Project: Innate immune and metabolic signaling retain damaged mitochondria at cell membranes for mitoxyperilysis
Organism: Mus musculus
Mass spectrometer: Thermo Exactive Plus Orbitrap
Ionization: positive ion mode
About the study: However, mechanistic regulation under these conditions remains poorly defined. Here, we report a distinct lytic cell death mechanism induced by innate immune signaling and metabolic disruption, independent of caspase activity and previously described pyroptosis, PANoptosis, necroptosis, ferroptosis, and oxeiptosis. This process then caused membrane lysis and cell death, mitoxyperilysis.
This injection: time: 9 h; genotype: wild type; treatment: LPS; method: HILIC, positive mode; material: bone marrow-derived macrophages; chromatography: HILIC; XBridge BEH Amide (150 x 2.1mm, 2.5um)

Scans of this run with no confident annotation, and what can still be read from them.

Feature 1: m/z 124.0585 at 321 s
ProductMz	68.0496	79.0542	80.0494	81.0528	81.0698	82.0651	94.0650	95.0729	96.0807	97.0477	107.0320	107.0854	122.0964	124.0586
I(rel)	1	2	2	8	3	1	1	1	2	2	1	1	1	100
Best ion formula, uncertain: C6H7N2O+. The selected precursor is its M+1 isotope peak. The spectrum may be mixed.

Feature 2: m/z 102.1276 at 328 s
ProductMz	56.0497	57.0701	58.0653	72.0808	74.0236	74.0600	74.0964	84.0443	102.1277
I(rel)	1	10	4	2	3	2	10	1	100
Ion C6H16N+, likely [M+H]+ of C6H15N; structure open. Confidence 0.90.
Peak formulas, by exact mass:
  57.0701 = C4H9+ loss of C2H7N
  58.0653 = C3H8N+ loss of C3H8
  72.0808 = C4H10N+ loss of C2H6
  74.0964 = C4H12N+ loss of C2H4
  102.1277 = precursor
Structure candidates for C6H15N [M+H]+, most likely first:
  Triethylamine, CCN(CC)CC: 46%
  N,N-dimethylbutylamine, CCCCN(C)C: 10%
  other: 44%

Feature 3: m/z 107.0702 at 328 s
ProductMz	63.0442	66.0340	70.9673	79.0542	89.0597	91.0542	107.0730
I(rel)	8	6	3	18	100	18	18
Tentatively Diethylene glycol, OCCOCCO or a related isomer (C4H10O3, [M+H]+). Class: Organooxygen compounds. Confidence 0.52.
Peak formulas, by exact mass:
  63.0442 = C2H7O2+ loss of C2H4O
  89.0597 = C4H9O2+ loss of H2O
Structure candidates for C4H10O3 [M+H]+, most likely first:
  Diethylene glycol, OCCOCCO: 47%
  other: 53%
